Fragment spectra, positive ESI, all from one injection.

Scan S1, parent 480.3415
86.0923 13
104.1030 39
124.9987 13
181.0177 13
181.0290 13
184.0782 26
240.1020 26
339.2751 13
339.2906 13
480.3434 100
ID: Ion C24H51NO6P+, likely [M+H]+ of C24H50NO6P; structure open. RT 131 s.

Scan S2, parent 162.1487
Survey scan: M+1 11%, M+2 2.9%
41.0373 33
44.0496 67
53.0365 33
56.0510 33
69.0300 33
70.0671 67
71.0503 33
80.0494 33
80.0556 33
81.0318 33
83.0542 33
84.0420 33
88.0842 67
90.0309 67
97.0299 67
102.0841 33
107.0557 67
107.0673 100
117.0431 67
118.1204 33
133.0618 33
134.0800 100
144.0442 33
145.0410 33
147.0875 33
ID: Best ion formula, uncertain: C8H20NO2+. This scan alone may not settle the call. Some main peaks are unassigned, so the spectrum may be mixed. RT 132 s.

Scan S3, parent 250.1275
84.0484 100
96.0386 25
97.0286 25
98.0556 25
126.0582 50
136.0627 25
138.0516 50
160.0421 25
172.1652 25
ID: Best ion formula, uncertain: C10H20NO6+. The call may need more than this one scan. Some main peaks are unassigned, so the spectrum may be mixed. The spectrum may be mixed. RT 132 s.

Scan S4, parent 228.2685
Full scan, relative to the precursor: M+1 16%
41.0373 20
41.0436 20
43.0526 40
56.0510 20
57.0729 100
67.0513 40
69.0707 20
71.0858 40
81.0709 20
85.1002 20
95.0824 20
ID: Low-mass fragments fit 85.1002 C6H13+, 71.0858 C5H11+. RT 133 s.

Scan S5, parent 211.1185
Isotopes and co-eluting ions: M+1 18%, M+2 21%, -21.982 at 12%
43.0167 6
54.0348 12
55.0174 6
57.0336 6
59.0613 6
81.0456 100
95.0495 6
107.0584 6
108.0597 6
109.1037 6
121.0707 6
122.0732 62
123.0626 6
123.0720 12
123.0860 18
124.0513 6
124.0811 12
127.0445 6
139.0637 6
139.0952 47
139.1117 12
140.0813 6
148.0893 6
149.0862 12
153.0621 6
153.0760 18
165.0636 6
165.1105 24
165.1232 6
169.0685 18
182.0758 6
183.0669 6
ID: Best ion formula, uncertain: C9H15N4O2+. The call may need more than this one scan. Estimated probability 0.72. RT 133 s.
Annotated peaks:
- 153.0760 C6H9N4O+ loss of C3H6O
- 140.0813 C6H10N3O+ loss of C3H5NO
- 95.0495 C6H7O+ loss of C3H8N4O
- 81.0456 C4H5N2+ loss of C5H10N2O2
- 59.0613 C2H7N2+ loss of C7H8N2O2
- 57.0336 C3H5O+ loss of C6H10N4O
- 55.0174 C3H3O+ loss of C6H12N4O
- 54.0348 C3H4N+ loss of C6H11N3O2
Chance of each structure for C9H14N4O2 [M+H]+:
- Cc1ncc(CNC(=O)C(C)O)c(N)n1 (in silico), p=0.12
- other, p=0.88

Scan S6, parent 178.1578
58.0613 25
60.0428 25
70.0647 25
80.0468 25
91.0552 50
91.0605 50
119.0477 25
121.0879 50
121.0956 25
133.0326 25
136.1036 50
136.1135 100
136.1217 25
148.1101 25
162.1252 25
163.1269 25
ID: Low-mass fragments fit 70.0647 C4H8N+. The spectrum may be mixed. RT 134 s.

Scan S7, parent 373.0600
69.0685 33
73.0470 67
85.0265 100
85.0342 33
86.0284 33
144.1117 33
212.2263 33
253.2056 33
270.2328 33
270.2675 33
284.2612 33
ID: Composition C16H18KN2O4S+; not identified further. This ion alone may not settle the call. Some main peaks are unassigned, so the spectrum may be mixed. The spectrum may be mixed. RT 134 s.

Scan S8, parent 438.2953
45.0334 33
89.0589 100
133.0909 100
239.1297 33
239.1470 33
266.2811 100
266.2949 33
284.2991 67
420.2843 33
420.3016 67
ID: Best ion formula, uncertain: C21H45NO6P+. The spectrum may be mixed. RT 134 s.

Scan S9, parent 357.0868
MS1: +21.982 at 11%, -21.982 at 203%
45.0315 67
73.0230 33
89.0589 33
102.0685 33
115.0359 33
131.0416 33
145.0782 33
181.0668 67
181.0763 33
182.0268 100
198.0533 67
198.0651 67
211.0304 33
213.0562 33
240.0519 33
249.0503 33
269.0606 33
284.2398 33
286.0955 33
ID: [M+Na]+ of C16H18N2O4S; a weak lead is Penicillin G, CC1(C)SC2C(NC(=O)Cc3ccccc3)C(=O)N2C1C(=O)O or something close to it. Estimated probability 0.67. RT 135 s.
Annotated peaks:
- 249.0503 C14H10NaO3+ loss of C2H8N2OS
- 211.0304 C10H8N2NaS+ loss of C6H10O4
- 182.0268 C8H8NO2S+ loss of C8H10NNaO2
- 145.0782 C6H13N2S+
- 131.0416 C2H8N2NaO3+
- 115.0359 C3H8NaO3+
Chance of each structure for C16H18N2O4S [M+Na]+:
- Penicillin G, CC1(C)SC2C(NC(=O)Cc3ccccc3)C(=O)N2C1C(=O)O, p=0.67
- other, p=0.33

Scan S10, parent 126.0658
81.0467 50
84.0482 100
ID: Composition C5H8N3O+; not identified further. This scan alone may not settle the call. Some main peaks are unassigned, so the spectrum may be mixed. The spectrum may be mixed. RT 136 s.

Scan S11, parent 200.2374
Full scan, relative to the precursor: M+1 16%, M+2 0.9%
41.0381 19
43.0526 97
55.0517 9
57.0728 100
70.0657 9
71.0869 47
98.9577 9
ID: Composition C13H30N+; not identified further. This scan alone may not settle the call. Some main peaks are unassigned, so the spectrum may be mixed. RT 136 s.

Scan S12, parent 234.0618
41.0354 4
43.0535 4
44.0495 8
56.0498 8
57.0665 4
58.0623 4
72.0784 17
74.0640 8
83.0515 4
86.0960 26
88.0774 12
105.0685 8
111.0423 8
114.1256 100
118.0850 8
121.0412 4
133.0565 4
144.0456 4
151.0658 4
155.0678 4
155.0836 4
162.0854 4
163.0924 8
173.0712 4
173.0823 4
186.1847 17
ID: Low-mass fragments fit 118.0850 C5H12NO2+, 86.0960 C5H12N+, 56.0498 C3H6N+, 44.0495 C2H6N+. RT 136 s.

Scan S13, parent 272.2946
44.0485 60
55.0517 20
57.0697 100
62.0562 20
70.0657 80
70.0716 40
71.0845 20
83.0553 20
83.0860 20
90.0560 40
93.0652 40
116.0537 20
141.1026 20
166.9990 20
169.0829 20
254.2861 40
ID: Tentative formulas, best first: C17H38NO+ (score 0.68, explains 39%). The first would be C17H37NO as [M+H]+. Under C17H38NO+: main product ions: 83.0860 C6H11+, 71.0845 C5H11+, 70.0657 C4H8N+, 57.0697 C4H9+, 44.0485 C2H6N+. RT 136 s.

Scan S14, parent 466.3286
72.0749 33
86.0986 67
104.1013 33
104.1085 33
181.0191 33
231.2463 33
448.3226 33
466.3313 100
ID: Best ion formula, uncertain: C23H49NO6P+. RT 136 s.

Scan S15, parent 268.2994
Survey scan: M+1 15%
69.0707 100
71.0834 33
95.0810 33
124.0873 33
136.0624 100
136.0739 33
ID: Best ion formula, uncertain: C18H38N+. Some main peaks are unassigned, so the spectrum may be mixed. RT 137 s.

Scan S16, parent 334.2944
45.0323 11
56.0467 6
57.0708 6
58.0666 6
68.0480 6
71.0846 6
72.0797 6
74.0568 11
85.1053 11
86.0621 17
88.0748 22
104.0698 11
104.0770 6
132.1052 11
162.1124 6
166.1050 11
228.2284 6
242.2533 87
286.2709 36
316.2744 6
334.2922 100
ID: Low-mass fragments fit 104.0698 C4H10NO2+, 88.0748 C4H10NO+, 72.0797 C4H10N+, 71.0846 C5H11+, 57.0708 C4H9+, 45.0323 C2H5O+. RT 137 s.

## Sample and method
Source: Homo sapiens
Instrument: ABI Sciex 6600 TripleTOF
Run details: strain: PLC/PRF/5 (PLC) hepatocellular carcinoma cell line; genotype: wild type; material: Cultured cells; chromatography: HILIC; ACQUITY UPLC BEH Amide (100 x 2.1mm,1.7um)
Title: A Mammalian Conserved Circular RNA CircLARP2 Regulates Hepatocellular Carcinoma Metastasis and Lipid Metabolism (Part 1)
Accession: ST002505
